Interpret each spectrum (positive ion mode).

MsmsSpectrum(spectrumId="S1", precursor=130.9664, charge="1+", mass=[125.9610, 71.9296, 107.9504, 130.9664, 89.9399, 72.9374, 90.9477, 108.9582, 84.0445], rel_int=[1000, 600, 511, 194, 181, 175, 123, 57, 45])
Likely inorganic or metal-containing ion. RT = 372 s

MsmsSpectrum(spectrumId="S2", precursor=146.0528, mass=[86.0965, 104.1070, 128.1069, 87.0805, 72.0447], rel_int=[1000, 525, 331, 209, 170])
Low-mass fragments fit 72.0447 C3H6NO+. Formula: undetermined. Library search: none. RT = 373 s

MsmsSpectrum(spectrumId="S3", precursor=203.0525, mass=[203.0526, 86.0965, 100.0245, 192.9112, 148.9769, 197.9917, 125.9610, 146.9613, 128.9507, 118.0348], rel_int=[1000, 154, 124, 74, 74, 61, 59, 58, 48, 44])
Formula: undetermined. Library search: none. RT = 377 s

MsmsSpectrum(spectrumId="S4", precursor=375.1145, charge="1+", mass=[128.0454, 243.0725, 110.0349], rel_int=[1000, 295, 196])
Tentatively Nc1c(C(=O)NC(CC(=O)O)C(=O)O)ncn1C1OC(CO)C(O)C1O or a related isomer (C13H18N4O9, [M+H]+). Likely class: Purine nucleosides. RT = 382 s.
Peak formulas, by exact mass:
  243.0725: C8H11N4O5+
  128.0454: C4H6N3O2+
  110.0349: C4H4N3O+
Candidates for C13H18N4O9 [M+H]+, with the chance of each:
  49% Nc1c(C(=O)NC(CC(=O)O)C(=O)O)ncn1C1OC(CO)C(O)C1O
  51% something else

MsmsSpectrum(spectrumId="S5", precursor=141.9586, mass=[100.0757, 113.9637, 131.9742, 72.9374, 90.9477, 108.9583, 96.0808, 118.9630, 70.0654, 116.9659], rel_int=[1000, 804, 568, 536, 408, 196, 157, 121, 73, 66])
Likely inorganic or metal-containing ion. RT = 383 s

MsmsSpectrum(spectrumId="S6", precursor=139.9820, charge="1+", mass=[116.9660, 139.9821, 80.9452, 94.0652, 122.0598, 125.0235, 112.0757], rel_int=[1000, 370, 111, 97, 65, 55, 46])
Likely inorganic or metal-containing ion. RT = 390 s

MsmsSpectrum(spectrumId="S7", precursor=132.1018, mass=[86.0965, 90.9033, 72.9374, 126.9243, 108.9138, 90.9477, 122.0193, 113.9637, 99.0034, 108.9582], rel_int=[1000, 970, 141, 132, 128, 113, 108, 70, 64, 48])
Tentatively Leucine, CC(C)CC(N)C(=O)O or a related isomer (C6H13NO2, [M+H]+). Some main peaks are unassigned, so the spectrum may be mixed. RT = 390 s

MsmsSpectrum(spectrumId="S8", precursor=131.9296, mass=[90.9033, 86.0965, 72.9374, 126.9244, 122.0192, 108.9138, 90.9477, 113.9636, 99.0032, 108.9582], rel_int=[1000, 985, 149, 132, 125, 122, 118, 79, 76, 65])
Likely inorganic or metal-containing ion. RT = 392 s

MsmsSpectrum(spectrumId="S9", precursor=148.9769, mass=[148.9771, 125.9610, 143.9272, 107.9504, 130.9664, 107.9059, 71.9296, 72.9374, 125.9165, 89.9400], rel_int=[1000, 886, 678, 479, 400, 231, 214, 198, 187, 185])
Likely inorganic or metal-containing ion. RT = 392 s

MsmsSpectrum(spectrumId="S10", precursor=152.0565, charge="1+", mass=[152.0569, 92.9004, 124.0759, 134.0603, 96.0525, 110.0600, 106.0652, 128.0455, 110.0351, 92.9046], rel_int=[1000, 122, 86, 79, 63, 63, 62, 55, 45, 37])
Ion formula C5H6N5O+; adduct and structure open. RT = 393 s

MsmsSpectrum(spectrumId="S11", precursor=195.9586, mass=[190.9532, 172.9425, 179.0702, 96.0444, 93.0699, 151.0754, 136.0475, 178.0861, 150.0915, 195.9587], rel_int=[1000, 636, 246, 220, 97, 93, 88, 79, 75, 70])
Formula: undetermined. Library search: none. RT = 393 s

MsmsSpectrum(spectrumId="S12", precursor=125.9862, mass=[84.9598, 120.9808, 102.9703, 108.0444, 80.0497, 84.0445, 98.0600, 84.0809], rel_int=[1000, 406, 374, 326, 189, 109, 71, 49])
Likely calcium adduct ion: CaC3H4NO2+. RT = 396 s

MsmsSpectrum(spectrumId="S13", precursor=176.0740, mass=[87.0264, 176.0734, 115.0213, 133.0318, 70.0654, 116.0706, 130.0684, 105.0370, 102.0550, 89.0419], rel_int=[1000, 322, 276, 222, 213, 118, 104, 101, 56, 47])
Tentatively 2,5,5-trimethylthiazolidine-4-carboxylic acid, CC1NC(C(=O)O)C(C)(C)S1 (C7H13NO2S, [M+H]+). Likely class: Carboxylic acids and derivatives. RT = 397 s.
Peak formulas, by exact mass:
  176.0734: C7H14NO2S+ (precursor)
  133.0318: C5H9O2S+
  130.0684: C6H12NS+
  116.0706: C5H10NO2+
  115.0213: C5H7OS+
  105.0370: C4H9OS+
  102.0550: C4H8NO2+
  89.0419: C4H9S+
  87.0264: C4H7S+
  70.0654: C4H8N+
Candidates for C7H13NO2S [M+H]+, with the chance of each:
  66% 2,5,5-trimethylthiazolidine-4-carboxylic acid, CC1NC(C(=O)O)C(C)(C)S1
  4% 5,6-dimethylthiomorpholine-3-carboxylic acid, CC1NC(C(=O)O)CSC1C
  30% something else

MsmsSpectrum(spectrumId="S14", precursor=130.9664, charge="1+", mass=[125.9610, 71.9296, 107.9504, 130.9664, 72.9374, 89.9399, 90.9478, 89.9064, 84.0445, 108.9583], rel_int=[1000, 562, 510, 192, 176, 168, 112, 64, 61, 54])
Likely inorganic or metal-containing ion. RT = 400 s

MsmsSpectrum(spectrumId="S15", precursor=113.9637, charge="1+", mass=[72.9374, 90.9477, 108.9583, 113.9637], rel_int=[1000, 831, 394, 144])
Likely iron adduct ion: FeC2H4NO+. RT = 404 s

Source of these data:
Organism or sample type: Penicillium
Acquired on: Q Exactive
Method: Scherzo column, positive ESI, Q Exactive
Extract: methanol-water (1:1)
Material: fungal Filtrate
Project: Tomato Endophyte Positive Mode
